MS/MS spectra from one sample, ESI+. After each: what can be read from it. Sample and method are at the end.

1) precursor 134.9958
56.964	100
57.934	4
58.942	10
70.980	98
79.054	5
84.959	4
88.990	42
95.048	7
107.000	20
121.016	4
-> Reads as calcium adduct ion (CaC2H7O4+). Observed at 16.0 min.

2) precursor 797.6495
57.069	5	C4H9+
86.096	20	C5H12N+
95.085	6	C7H11+
120.965	9
124.999	9	C2H6O4P+
146.981	6
164.007	7
184.073	100	C5H15NO4P+
185.076	19
186.077	7
-> Lipid SM 41:3;O2 (C46H89N2O6P, [M+H]+); chains and positions are not fixed. A better scan would help confirm this. Observed at 16.0 min.

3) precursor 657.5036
73.054	3
95.084	3	C7H11+
150.129	2
184.072	2	C9H12O4+•
301.213	5	C20H29O2+
319.223	25	C18H32NaO3+
339.288	7
375.249	11	C23H35O4+
626.873	3
657.504	100	precursor
-> Ion formula probably C39H70NaO6+. Observed at 16.0 min.

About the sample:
Sample origin: Homo sapiens
MS platform: Orbitrap Fusion Lumos
Preparation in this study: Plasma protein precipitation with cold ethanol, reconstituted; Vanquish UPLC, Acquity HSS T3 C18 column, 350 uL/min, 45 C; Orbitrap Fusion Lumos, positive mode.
Run details: extract: cold ethanol protein precipitation; material: plasma (NIST RM 8231 suite); method: C18 HSS T3, positive mode; group: suite 3 material B
Data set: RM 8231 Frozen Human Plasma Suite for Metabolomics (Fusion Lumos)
